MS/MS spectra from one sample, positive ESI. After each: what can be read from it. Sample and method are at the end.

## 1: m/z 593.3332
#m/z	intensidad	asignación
124.0757	7.0	C7H10NO+
180.1019	100.0	C10H14NO2+
181.1052	14.1
303.1702	65.4	C17H23N2O3+
304.1732	13.4
343.1655	11.6	C19H23N2O4+
344.1731	9.4
468.2495	13.1	C26H34N3O5+
469.2516	4.4
511.2006	2.1
Annotation: [M+H]+ of C33H44N4O6; best candidate, uncertain: Urobilinogen, CCC1=C(C)C(Cc2[nH]c(Cc3[nH]c(CC4NC(=O)C(C)=C4CC)c(C)c3CCC(=O)O)c(CCC(=O)O)c2C)NC1=O. Class: Tetrapyrroles and derivatives. (p = 0.65). Retention 317 s.
Possible structures for C33H44N4O6 [M+H]+ (probability): 0.65 Urobilinogen, CCC1=C(C)C(Cc2[nH]c(Cc3[nH]c(CC4NC(=O)C(C)=C4CC)c(C)c3CCC(=O)O)c(CCC(=O)O)c2C)NC1=O; 0.06 CCC1=C(C)C(Cc2[nH]c(Cc3[nH]c(CC4NC(=O)C(CC)=C4C)c(C)c3CCC(=O)O)c(CCC(=O)O)c2C)NC1=O; 0.29 other

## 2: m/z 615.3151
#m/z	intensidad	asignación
158.0956	6.9
202.0852	57.0	C10H10N4O+•
313.1526	100.0	C16H22N2NaO3+
314.1505	8.7	C17H20N3O3+
325.1508	37.5	C14H21N4O5+
326.1524	7.3
513.3557	7.6
575.3219	4.9
593.3331	11.4
615.3143	26.3	C33H44N4NaO6+ precursor
Annotation: [M+Na]+ of C33H44N4O6, probably Urobilinogen, CCC1=C(C)C(Cc2[nH]c(Cc3[nH]c(CC4NC(=O)C(C)=C4CC)c(C)c3CCC(=O)O)c(CCC(=O)O)c2C)NC1=O. Class: Tetrapyrroles and derivatives. (p = 0.71). Retention 324 s.
Possible structures for C33H44N4O6 [M+Na]+ (probability): 0.71 Urobilinogen, CCC1=C(C)C(Cc2[nH]c(Cc3[nH]c(CC4NC(=O)C(C)=C4CC)c(C)c3CCC(=O)O)c(CCC(=O)O)c2C)NC1=O; 0.08 CCC1=C(C)C(Cc2[nH]c(Cc3[nH]c(CC4NC(=O)C(CC)=C4C)c(C)c3CCC(=O)O)c(CCC(=O)O)c2C)NC1=O; 0.21 other

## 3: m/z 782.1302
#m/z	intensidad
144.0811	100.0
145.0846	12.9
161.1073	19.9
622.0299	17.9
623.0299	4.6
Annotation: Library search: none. No confident formula. Small ions: 161.1073 C10H13N2+, 144.0811 C10H10N+. Retention 77 s.

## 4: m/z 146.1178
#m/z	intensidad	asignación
72.0814	20.8	C4H10N+ (loss of C3H6O2)
84.0459	3.7
84.0819	25.7	C5H10N+ (loss of C2H6O2)
84.9605	13.8
86.0960	16.0	C5H12N+ (loss of C2H4O2)
87.0444	100.0	C4H7O2+ (loss of C3H9N)
112.1107	7.2
113.0297	4.3
144.1021	11.6
146.1170	27.4	C7H16NO2+ precursor
Annotation: The ion is C7H16NO2+. This scan alone may not settle the call. (p = 0.98). Retention 15 s.

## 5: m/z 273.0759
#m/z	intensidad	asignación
95.0492	34.0	C6H7O+
107.0496	35.7	C7H7O+
123.0442	100.0	C7H7O2+
151.0393	37.9	C8H7O3+
153.0184	28.2	C7H5O4+
179.0342	43.6	C9H7O4+ (loss of C6H6O)
225.0548	25.6	C14H9O3+ (loss of CH4O2)
227.0706	42.8	C14H11O3+ (loss of CH2O2)
255.0650	23.4	C15H11O4+ (loss of H2O)
273.0761	11.0	C15H13O5+ precursor
Annotation: [M+H]+ of C15H12O5; best candidate, uncertain: BIDD:ER0071, O=C1c2c(O)cc(O)cc2OCC1c1ccc(O)cc1. Class: Isoflavonoids. (p = 0.51). Retention 253 s.
Possible structures for C15H12O5 [M+H]+ (probability): 0.51 BIDD:ER0071, O=C1c2c(O)cc(O)cc2OCC1c1ccc(O)cc1; 0.18 6-Hydroxydihydrodaidzein, O=C1c2cc(O)c(O)cc2OCC1c1ccc(O)cc1; 0.05 8-Hydroxydihydrodaidzein, O=C1c2ccc(O)c(O)c2OCC1c1ccc(O)cc1; 0.04 7,8-dihydroxy-3-(4-hydroxyphenyl)-3,4-dihydrochromen-2-one, O=C1Oc2c(ccc(O)c2O)CC1c1ccc(O)cc1; 0.22 other

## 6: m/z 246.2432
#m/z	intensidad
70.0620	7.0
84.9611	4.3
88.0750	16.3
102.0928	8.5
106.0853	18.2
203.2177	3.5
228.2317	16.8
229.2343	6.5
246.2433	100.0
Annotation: The ion is C14H32NO2+. This scan alone may not settle the call. Retention 271 s.

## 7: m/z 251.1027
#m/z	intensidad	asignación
88.0406	8.7
94.0659	18.8	C6H8N+ (piece *c1ccccc1N)
118.0648	12.4	C8H8N+
120.0450	16.8	C7H6NO+ (piece *C(=O)c1ccccc1N)
128.0732	6.3
132.0442	15.6	C8H6NO+
136.0750	10.2	C8H10NO+ (piece *CC(=O)c1ccccc1N)
146.0602	100.0	C9H8NO+
147.0621	8.2
174.0555	28.1	C10H8NO2+ (loss of C2H7NO2)
Annotation: [M+H]+ of C12H14N2O4, probably 2-acetamido-4-(2-aminophenyl)-4-oxobutanoic acid, CC(=O)NC(CC(=O)c1ccccc1N)C(=O)O. Class: Organooxygen compounds. (p = 0.84). Retention 169 s.
Possible structures for C12H14N2O4 [M+H]+ (probability): 0.84 2-acetamido-4-(2-aminophenyl)-4-oxobutanoic acid, CC(=O)NC(CC(=O)c1ccccc1N)C(=O)O; 0.16 other

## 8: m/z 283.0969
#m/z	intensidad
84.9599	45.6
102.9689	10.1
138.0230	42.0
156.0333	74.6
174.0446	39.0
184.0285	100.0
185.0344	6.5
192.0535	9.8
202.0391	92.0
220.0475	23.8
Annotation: Reads as calcium adduct ion (CaC11H19N2O4+). (p = 0.78). Retention 34 s.

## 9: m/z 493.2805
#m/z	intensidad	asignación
86.0971	11.8	C5H12N+
116.0715	12.0	C5H10NO2+
155.1189	19.3	C8H15N2O+
173.0912	12.6
229.2038	19.4
251.0712	16.7	C16H11O3+
265.0866	63.8	C17H13O3+
266.0917	15.3
464.2549	12.5	C27H34N3O4+ (loss of CH3N)
493.2815	100.0	C28H37N4O4+ precursor
Annotation: Ion C28H37N4O4+, likely [M+H]+ of C28H36N4O4; structure open. This scan alone may not settle the call. (p = 0.87). Retention 179 s.
Possible structures for C28H36N4O4 [M+H]+ (probability): 0.22 O=C1C2c3cc(ccc3OC2c2ccc(O)cc2)C2CC(O)=NCCCN1CCCCNCCCN2; 0.12 O=C1CC2NCCCNCCCCN(CCCN1)C(=O)C=Cc1ccc(O)c(c1)Oc1ccc2cc1; 0.12 O=C1CC2NCCCNCCCCN(CCCN1)C(=O)C1c3c(cccc32)OC1c1ccc(O)cc1; 0.54 other

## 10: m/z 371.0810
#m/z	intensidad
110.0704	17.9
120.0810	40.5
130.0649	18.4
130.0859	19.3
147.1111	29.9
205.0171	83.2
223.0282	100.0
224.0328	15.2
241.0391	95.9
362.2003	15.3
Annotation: Reads as metal adduct ion. This scan alone may not settle the call. (p = 0.77). Retention 160 s.

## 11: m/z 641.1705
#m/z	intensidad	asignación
167.0711	25.4	C9H11O3+
168.0757	3.6
177.0551	2.0
181.0497	100.0	C9H9O4+
182.0532	9.4
185.1275	3.0
209.0802	25.8	C11H13O4+
210.0864	2.3
242.1472	4.2
426.2704	3.0
Annotation: Ion C28H33O17+, likely [M+H]+ of C28H32O17; structure open. Another ion of the same compound would help confirm this. (p = 0.75). Retention 217 s.

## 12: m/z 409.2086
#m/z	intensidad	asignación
86.0960	36.4	C5H12N+
136.0762	35.3	C8H10NO+
138.0917	12.1	C8H12NO+
141.1027	36.3	C7H13N2O+
155.1182	75.2	C8H15N2O+
165.0559	20.4
182.0802	23.1	C7H10N4O2+•
183.1130	30.4	C9H15N2O2+
200.1396	100.0	C9H18N3O2+
201.1428	12.0
Annotation: Tentatively Asn-Leu-Tyr, CC(C)CC(NC(=O)C(N)CC(N)=O)C(=O)NC(Cc1ccc(O)cc1)C(=O)O or a related isomer (C19H28N4O6, [M+H]+). Class: Polypeptides. (p = 0.52). Retention 154 s.
Possible structures for C19H28N4O6 [M+H]+ (probability): 0.42 Asn-Leu-Tyr, CC(C)CC(NC(=O)C(N)CC(N)=O)C(=O)NC(Cc1ccc(O)cc1)C(=O)O; 0.10 Asn-Ile-Tyr, CCC(C)C(NC(=O)C(N)CC(N)=O)C(=O)NC(Cc1ccc(O)cc1)C(=O)O; 0.48 other

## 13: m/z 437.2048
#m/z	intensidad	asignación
70.0635	7.7
86.0956	10.4	C5H12N+
115.0890	7.9
116.0701	15.4	C5H10NO2+
130.0870	6.6	C6H12NO2+
195.0764	92.0	C9H11N2O3+
196.0814	9.3
201.1225	6.5
223.0719	100.0	C10H11N2O4+
224.0732	13.8
Annotation: Tentative composition C20H29N4O7+. (p = 0.58). Retention 155 s.

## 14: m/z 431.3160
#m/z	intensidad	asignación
99.0443	5.6	C5H7O2+
107.0853	23.8	C8H11+
119.0857	100.0	C9H11+
120.0891	11.6
133.0641	5.2	C9H9O+
135.0799	46.9	C9H11O+
147.0571	5.3
355.2714	7.6
411.2206	5.6
429.2240	10.2
Annotation: Ion C27H43O4+, likely [M+H]+ of C27H42O4; structure open. (p = 0.81). Retention 348 s.

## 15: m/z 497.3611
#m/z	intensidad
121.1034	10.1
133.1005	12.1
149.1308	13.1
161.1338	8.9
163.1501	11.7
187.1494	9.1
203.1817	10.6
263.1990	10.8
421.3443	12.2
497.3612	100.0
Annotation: Tentative composition C32H49O4+. This scan alone may not settle the call. Retention 388 s.

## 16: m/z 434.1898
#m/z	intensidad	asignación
127.0863	22.5	C6H11N2O+
159.0584	11.1	C6H11N2OS+
169.0973	62.0	C8H13N2O2+
201.0701	44.9
240.1696	11.9
257.1972	15.4	C12H25N4O2+
323.1585	17.9
392.1811	16.1
416.1787	15.7	C17H30N5O3S2+ (loss of H2O)
434.1886	100.0	C17H32N5O4S2+ precursor
Annotation: Ion C17H32N5O4S2+, likely [M+H]+ of C17H31N5O4S2; structure open. Class: Carboxylic acids and derivatives. (p = 0.84). Retention 25 s.

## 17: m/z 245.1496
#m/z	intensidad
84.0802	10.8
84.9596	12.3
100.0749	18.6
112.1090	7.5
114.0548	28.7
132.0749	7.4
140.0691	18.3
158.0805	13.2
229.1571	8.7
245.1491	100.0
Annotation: The ion is C11H21N2O4+. This scan alone may not settle the call. Retention 16 s.

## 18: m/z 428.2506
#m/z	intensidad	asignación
70.0654	14.5	C4H8N+
86.0972	22.1	C5H12N+
116.0713	25.3	C5H10NO2+
129.1028	100.0	C6H13N2O+
143.1181	17.3	C7H15N2O+
157.0975	75.4	C7H13N2O2+
171.1120	22.6
213.1214	17.1	C8H15N5O2+•
214.1182	67.2	C9H16N3O3+
285.1908	22.3
Annotation: Tentatively CC(C)C(NC(=O)CN)C(=O)NCC(=O)NC(C(=O)N1CCCC1C(=O)O)C(C)C or a related isomer (C19H33N5O6, [M+H]+). Class: Polypeptides. (p = 0.57). Retention 163 s.
Possible structures for C19H33N5O6 [M+H]+ (probability): 0.57 CC(C)C(NC(=O)CN)C(=O)NCC(=O)NC(C(=O)N1CCCC1C(=O)O)C(C)C; 0.43 other

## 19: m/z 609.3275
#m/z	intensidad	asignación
124.0748	5.4
164.0704	5.5	C9H10NO2+
180.1030	100.0	C10H14NO2+
181.1064	16.3
182.0809	15.2	C9H12NO3+
287.1381	7.0	C16H19N2O3+
303.1705	40.9	C17H23N2O3+
304.1754	9.3
317.1510	4.9	C17H21N2O4+
484.2450	18.4	C26H34N3O6+
Annotation: Ion C33H45N4O7+, likely [M+H]+ of C33H44N4O7; structure open. Class: Tetrapyrroles and derivatives. (p = 0.86). Retention 272 s.
Possible structures for C33H44N4O7 [M+H]+ (probability): 0.30 CCC1=C(C)C(Cc2[nH]c(Cc3[nH]c(CC4NC(=O)C(C)=C4CCO)c(C)c3CCC(=O)O)c(CCC(=O)O)c2C)NC1=O; 0.04 CC=C1C(=O)NC(Cc2[nH]c(Cc3[nH]c(=CC4NC(=O)C(C)C4CC)c(=CO)c3CCC(=O)O)c(CCC(=O)O)c2C)C1C; 0.04 CCC1C(=O)NC(Cc2[nH]c(Cc3[nH]c(C=C4NC(=O)C(C)C4CC)c(C)c3CCC(=O)O)c(CCC(=O)O)c2C)C1=CO; 0.62 other

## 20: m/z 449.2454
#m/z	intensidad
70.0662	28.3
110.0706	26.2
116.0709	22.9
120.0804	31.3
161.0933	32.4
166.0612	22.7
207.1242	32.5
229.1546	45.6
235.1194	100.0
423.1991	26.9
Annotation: Reads as magnesium adduct ion (MgC17H37N4O8+). (p = 0.81). Retention 213 s.

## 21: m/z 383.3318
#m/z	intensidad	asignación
95.0859	22.9	C7H11+
107.0862	19.6	C8H11+
149.1310	20.2
161.1341	38.0
163.1488	100.0	C12H19+
175.1473	26.7
177.1629	22.8
189.1648	23.2	C14H21+
215.1790	17.4	C16H23+
365.3176	22.4
Annotation: Ion C27H43O+, likely [M+H]+ of C27H42O; structure open. Class: Steroids and steroid derivatives. (p = 0.80). Retention 439 s.

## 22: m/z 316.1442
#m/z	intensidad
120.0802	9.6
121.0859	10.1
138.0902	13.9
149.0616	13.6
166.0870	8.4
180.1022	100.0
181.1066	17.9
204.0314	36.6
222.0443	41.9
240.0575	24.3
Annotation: Reads as calcium adduct ion (CaC13H26NO5+). (p = 0.51). Retention 319 s.

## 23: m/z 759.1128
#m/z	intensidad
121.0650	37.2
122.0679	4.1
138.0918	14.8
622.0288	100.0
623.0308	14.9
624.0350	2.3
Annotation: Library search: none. No confident formula. Small ions: 138.0918 C8H12NO+, 121.0650 C8H9O+. Retention 21 s.

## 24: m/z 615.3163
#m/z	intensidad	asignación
146.0576	6.7	C7H9NNaO+
202.0841	43.7	C10H13NNaO2+
313.1529	100.0	C16H22N2NaO3+
314.1566	14.4
325.1526	49.4	C17H22N2NaO3+
326.1574	8.6
367.1603	5.4
431.2819	5.3	C27H35N4O+
490.2348	6.0
615.3156	37.4	C33H44N4NaO6+ precursor
Annotation: [M+Na]+ of C33H44N4O6, probably Urobilinogen, CCC1=C(C)C(Cc2[nH]c(Cc3[nH]c(CC4NC(=O)C(C)=C4CC)c(C)c3CCC(=O)O)c(CCC(=O)O)c2C)NC1=O. Class: Tetrapyrroles and derivatives. (p = 0.72). Retention 319 s.
Possible structures for C33H44N4O6 [M+Na]+ (probability): 0.72 Urobilinogen, CCC1=C(C)C(Cc2[nH]c(Cc3[nH]c(CC4NC(=O)C(C)=C4CC)c(C)c3CCC(=O)O)c(CCC(=O)O)c2C)NC1=O; 0.08 CCC1=C(C)C(Cc2[nH]c(Cc3[nH]c(CC4NC(=O)C(CC)=C4C)c(C)c3CCC(=O)O)c(CCC(=O)O)c2C)NC1=O; 0.20 other

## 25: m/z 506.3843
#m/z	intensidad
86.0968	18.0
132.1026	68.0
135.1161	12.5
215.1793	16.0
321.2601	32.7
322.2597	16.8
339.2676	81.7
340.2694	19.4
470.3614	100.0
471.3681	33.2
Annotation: The ion is C30H52NO5+. Retention 374 s.

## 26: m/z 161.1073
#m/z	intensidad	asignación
91.0555	4.2
115.0546	13.9	C9H7+ (loss of CH6N2)
117.0691	19.9	C9H9+ (loss of CH4N2)
127.0553	4.5
128.0521	4.3
143.0733	45.2	C10H9N+•
144.0808	100.0	C10H10N+ (loss of NH3)
145.0647	6.0
145.0851	13.3
155.0598	8.2
Annotation: [M+H]+ of C10H12N2, probably Tryptamine, NCCc1c[nH]c2ccccc12. Class: Indoles and derivatives. (p = 0.83). Retention 76 s.
Possible structures for C10H12N2 [M+H]+ (probability): 0.83 Tryptamine, NCCc1c[nH]c2ccccc12; 0.17 other

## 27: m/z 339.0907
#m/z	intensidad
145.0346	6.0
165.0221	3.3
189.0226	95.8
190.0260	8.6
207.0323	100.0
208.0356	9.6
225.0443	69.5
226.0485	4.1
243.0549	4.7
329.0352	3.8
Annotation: Reads as siloxane background ion. (p = 0.95). Retention 235 s.

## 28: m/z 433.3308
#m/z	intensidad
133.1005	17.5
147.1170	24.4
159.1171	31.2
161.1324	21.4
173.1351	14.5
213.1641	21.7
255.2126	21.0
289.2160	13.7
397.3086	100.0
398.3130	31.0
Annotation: The ion is C27H45O4+. Retention 343 s.

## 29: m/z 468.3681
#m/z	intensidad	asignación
133.1008	6.4	C10H13+
145.0993	8.1
213.1649	7.2	C16H21+
227.1796	6.3	C17H23+
254.2047	6.4
287.2011	8.5
397.3099	100.0	C27H41O2+ (loss of H9NO3)
398.3134	29.8
415.3137	10.6
416.3235	5.4
Annotation: Likely trihydroxycholestanoic acid, CC(CCCC(C)C1CCC2C3C(O)CC4CC(O)CCC4(C)C3CC(O)C12C)C(=O)O or a close isomer (C27H46O5, [M+NH4]+). Class: Steroids and steroid derivatives. (p = 0.79). Retention 367 s.
Possible structures for C27H46O5 [M+NH4]+ (probability): 0.10 trihydroxycholestanoic acid, CC(CCCC(C)C1CCC2C3C(O)CC4CC(O)CCC4(C)C3CC(O)C12C)C(=O)O; 0.06 CCCC1C(O)C2C(CC(O)C3(C)C(C(C)CCC(=O)O)CCC23)C2(C)CCC(O)CC12; 0.06 1beta,3alpha,7alpha-trihydroxy-5beta-cholestan-26-oic acid, CC(CCCC(C)C1CCC2C3C(O)CC4CC(O)CC(O)C4(C)C3CCC12C)C(=O)O; 0.05 CC(CCCC(C)C1CC(O)C2C3C(O)CC4CC(O)CCC4(C)C3CCC12C)C(=O)O; 0.73 other

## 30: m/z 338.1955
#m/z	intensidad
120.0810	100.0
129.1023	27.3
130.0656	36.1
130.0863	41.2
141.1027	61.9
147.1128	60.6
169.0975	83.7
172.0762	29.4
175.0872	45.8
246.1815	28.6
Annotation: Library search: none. No confident formula. Small ions: 147.1128 C6H15N2O2+, 141.1027 C7H13N2O+, 130.0863 C6H12NO2+, 130.0656 C9H8N+, 129.1023 C6H13N2O+, 120.0810 C8H10N+. Often a marker: 130.0656 (indole methylene), 120.0810 (phenylalanine immonium); isomers are possible. Retention 163 s.

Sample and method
Organism or sample type: Acinonyx jubatus
Mass spectrometer: maXis
Treatment: beef-only diet
Material: feces
Method: C18 UHPLC, maXis Q-TOF, positive mode
Extract: 50% methanol
Data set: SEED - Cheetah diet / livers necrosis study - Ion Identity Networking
